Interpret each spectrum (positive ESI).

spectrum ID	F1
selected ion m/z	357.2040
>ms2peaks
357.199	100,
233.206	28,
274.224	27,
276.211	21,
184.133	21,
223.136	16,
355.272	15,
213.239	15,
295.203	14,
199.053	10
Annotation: Tentative composition C20H30NaO4+. A better scan would help confirm this. Much of the strong signal is not assigned to this ion. Retention time: 5.2 min.

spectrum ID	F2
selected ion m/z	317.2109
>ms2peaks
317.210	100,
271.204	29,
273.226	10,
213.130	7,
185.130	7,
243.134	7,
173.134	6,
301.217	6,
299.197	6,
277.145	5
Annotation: C20H29O3+; most likely C20H28O3 as [M+H]+. No structure assigned. Retention time: 5.0 min.

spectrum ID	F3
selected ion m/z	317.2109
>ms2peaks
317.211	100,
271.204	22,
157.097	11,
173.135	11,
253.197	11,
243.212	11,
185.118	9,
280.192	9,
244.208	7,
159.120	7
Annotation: C20H29O3+; most likely C20H28O3 as [M+H]+. No structure assigned. Retention time: 4.9 min.

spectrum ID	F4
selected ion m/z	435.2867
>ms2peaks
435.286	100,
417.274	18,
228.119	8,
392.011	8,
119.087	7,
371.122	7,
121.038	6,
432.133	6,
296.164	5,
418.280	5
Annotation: Precursor loses H2O to 417.274. No confident formula. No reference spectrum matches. Retention time: 5.2 min.

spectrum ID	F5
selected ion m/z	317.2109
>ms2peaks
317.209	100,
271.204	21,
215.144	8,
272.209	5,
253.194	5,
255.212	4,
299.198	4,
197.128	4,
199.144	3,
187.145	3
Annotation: C20H29O3+; most likely C20H28O3 as [M+H]+. No structure assigned. Retention time: 5.0 min.
Chance of each structure for C20H30O4 [M+H-H2O]+: CC(C)C1(O)C=C2C(=O)CC3C(C)(C(=O)O)CCCC3(C)C2CC1, p=0.10; something else, p=0.90
Peak assignments: 317.209: C20H29O3+ precursor; 299.198: C20H27O2+; 271.204: C19H27O+; 255.212: C19H27+; 253.194: C19H25+; 215.144: C15H19O+

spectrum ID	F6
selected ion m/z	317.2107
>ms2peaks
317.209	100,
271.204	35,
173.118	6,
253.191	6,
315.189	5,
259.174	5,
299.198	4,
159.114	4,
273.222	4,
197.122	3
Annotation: C20H29O3+; most likely C20H28O3 as [M+H]+. No structure assigned. Retention time: 4.9 min.
Peak assignments: 317.209: C20H29O3+ precursor; 299.198: C20H27O2+; 273.222: C19H29O+; 271.204: C19H27O+; 173.118: C9H17O3+

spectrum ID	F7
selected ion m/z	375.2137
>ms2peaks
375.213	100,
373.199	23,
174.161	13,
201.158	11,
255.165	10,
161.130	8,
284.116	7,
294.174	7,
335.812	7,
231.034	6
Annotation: Tentative composition C20H32NaO5+. Another ion of the same compound would help confirm this. Retention time: 5.0 min.

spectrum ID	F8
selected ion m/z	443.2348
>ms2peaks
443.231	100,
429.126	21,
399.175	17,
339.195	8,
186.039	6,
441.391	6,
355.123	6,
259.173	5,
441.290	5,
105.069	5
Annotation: Tentative composition C28H31N2O3+. A better scan would help confirm this. Retention time: 5.1 min.

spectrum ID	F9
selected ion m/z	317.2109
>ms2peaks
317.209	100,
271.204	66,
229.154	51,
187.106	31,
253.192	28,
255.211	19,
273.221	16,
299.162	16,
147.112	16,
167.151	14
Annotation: C20H29O3+; most likely C20H28O3 as [M+H]+. No structure assigned. Retention time: 5.0 min.
Peak assignments: 317.209: C20H29O3+ precursor; 273.221: C19H29O+; 271.204: C19H27O+; 255.211: C19H27+; 253.192: C19H25+

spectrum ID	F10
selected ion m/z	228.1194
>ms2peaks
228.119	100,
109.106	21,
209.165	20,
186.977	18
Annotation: Tentative composition C9H19NNaO4+. Another ion of the same compound would help confirm this. Retention time: 5.2 min.

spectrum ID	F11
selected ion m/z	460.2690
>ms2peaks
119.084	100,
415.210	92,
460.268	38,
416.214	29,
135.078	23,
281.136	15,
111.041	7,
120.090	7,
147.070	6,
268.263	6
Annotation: Tentative composition C26H38NO6+. Retention time: 5.2 min.
Peak assignments: 460.268: C26H38NO6+ precursor; 415.210: C24H31O6+; 281.136: C15H21O5+; 119.084: C9H11+

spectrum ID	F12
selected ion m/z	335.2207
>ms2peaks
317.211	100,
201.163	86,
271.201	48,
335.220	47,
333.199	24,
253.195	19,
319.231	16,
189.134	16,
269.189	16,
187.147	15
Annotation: C20H31O4+; most likely C20H30O4 as [M+H]+. No structure assigned. Retention time: 5.1 min.
Peak assignments: 335.220: C20H31O4+ precursor; 317.211: C20H29O3+; 269.189: C19H25O+; 253.195: C19H25+; 201.163: C15H21+; 187.147: C14H19+

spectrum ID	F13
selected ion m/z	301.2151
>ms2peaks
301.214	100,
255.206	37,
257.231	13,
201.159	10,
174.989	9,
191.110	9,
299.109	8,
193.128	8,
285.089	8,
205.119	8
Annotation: Tentative composition C20H29O2+. Retention time: 5.2 min.

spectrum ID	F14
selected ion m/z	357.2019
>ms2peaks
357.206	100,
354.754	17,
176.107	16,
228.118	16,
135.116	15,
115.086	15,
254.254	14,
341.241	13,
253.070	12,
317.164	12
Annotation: Ion formula C20H30NaO4+; adduct and structure open. Another ion of the same compound would help confirm this. Much of the strong signal is not assigned to this ion. Retention time: 4.9 min.

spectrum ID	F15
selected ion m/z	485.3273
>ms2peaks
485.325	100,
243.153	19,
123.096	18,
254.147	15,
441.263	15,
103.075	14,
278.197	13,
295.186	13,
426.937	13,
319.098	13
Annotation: No confident formula. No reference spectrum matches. Retention time: 5.2 min.

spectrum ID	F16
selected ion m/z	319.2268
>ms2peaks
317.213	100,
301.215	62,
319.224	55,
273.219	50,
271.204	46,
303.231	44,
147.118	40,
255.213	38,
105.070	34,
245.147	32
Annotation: Ion formula C20H31O3+; adduct and structure open. Retention time: 4.9 min.
Peak assignments: 319.224: C20H31O3+ precursor; 301.215: C20H29O2+; 273.219: C19H29O+; 271.204: C19H27O+; 255.213: C19H27+; 147.118: C11H15+; 105.070: C8H9+

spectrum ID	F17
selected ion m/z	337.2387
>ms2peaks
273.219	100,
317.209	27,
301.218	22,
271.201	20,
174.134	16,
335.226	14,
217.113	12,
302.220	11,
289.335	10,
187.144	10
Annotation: Tentative composition C20H33O4+. Retention time: 5.1 min.
Peak assignments: 301.218: C20H29O2+; 273.219: C19H29O+

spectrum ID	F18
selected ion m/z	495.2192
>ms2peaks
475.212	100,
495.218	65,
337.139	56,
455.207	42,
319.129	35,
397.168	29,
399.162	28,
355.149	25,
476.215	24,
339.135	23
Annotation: Tentatively fluocinonide, CC(=O)OCC(=O)C12OC(C)(C)OC1CC1C3CC(F)C4=CC(=O)C=CC4(C)C3(F)C(O)CC12C (C26H32F2O7, [M+H]+). Retention time: 5.1 min.
Chance of each structure for C26H32F2O7 [M+H]+: fluocinonide, CC(=O)OCC(=O)C12OC(C)(C)OC1CC1C3CC(F)C4=CC(=O)C=CC4(C)C3(F)C(O)CC12C, p=0.61; something else, p=0.39
Peak assignments: 495.218: C26H33F2O7+ precursor; 475.212: C26H32FO7+

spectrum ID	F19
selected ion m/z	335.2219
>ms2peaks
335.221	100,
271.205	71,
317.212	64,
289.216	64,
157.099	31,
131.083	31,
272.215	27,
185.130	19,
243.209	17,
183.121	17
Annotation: C20H31O4+; most likely C20H30O4 as [M+H]+. No structure assigned. Retention time: 4.9 min.
Peak assignments: 335.221: C20H31O4+ precursor; 317.212: C20H29O3+; 289.216: C19H29O2+; 271.205: C19H27O+; 243.209: C18H27+; 185.130: C14H17+

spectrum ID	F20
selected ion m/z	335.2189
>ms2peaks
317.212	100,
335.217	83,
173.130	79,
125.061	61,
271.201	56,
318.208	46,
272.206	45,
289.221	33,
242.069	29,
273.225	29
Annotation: Precursor loses CH2O2 + H2O to 271.201. Small ions: 125.061 C7H9O2+. No confident formula. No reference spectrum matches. Retention time: 5.0 min.

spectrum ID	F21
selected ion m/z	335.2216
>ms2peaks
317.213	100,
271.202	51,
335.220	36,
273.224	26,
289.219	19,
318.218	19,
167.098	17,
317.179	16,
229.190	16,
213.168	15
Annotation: C20H31O4+; most likely C20H30O4 as [M+H]+. No structure assigned. Retention time: 4.9 min.

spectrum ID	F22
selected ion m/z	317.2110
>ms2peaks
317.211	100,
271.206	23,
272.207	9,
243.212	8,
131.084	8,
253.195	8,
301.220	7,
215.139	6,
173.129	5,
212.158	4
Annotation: Ion formula C20H29O3+; adduct and structure open. Retention time: 5.2 min.

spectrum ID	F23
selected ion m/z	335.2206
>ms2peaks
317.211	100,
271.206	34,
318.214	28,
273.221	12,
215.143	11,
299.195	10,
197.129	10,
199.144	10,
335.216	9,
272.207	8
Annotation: C20H31O4+; most likely C20H30O4 as [M+H]+. No structure assigned. Retention time: 5.0 min.
Peak assignments: 317.211: C20H29O3+; 273.221: C19H29O+; 271.206: C19H27O+; 215.143: C15H19O+

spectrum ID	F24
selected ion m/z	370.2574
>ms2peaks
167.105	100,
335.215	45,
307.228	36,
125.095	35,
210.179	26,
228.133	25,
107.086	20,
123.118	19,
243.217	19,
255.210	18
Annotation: Tentative composition C20H36NO5+. Another ion of the same compound would help confirm this. Retention time: 5.0 min.
Peak assignments: 307.228: C19H31O3+; 255.210: C19H27+; 167.105: C10H15O2+; 125.095: C8H13O+; 123.118: C9H15+; 107.086: C8H11+

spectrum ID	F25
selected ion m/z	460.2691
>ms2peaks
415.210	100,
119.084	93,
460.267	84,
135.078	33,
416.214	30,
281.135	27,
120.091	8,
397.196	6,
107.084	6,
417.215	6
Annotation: Tentative composition C26H38NO6+. Retention time: 5.2 min.
Peak assignments: 460.267: C26H38NO6+ precursor; 415.210: C24H31O6+; 397.196: C24H29O5+; 281.135: C15H21O5+; 119.084: C9H11+; 107.084: C8H11+

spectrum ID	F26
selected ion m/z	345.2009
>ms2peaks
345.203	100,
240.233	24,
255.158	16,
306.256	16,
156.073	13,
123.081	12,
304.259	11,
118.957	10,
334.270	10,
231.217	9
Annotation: Ion formula C19H30NaO4+; adduct and structure open. Another ion of the same compound would help confirm this. Retention time: 4.9 min.

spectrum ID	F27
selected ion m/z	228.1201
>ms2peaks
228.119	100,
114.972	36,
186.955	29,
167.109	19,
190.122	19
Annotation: Tentative composition C9H19NNaO4+. Another ion of the same compound would help confirm this. Retention time: 5.1 min.

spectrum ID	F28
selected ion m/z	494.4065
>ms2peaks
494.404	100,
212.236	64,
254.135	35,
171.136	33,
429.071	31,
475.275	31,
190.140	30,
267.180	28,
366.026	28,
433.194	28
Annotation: Tentative composition C26H56NO7+. A better scan would help confirm this. Much of the strong signal is not assigned to this ion. Retention time: 5.0 min.

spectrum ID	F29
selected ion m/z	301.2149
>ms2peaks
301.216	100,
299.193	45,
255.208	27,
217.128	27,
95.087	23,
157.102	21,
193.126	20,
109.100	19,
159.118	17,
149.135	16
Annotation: Ion formula C20H29O2+; adduct and structure open. A better scan would help confirm this. Retention time: 5.0 min.

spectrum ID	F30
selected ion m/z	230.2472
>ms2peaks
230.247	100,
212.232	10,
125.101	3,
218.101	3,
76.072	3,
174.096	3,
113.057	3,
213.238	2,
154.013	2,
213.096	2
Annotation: Ion formula C14H32NO+; adduct and structure open. A better scan would help confirm this. Retention time: 5.0 min.

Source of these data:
Organism or sample type: Homo sapiens
MS platform: maXis
Study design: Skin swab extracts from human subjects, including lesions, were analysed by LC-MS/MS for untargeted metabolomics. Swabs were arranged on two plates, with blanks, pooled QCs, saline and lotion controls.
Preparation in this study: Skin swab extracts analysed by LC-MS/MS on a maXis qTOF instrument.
Sample: material: skin swab extract
Title: skin swabs
Accession: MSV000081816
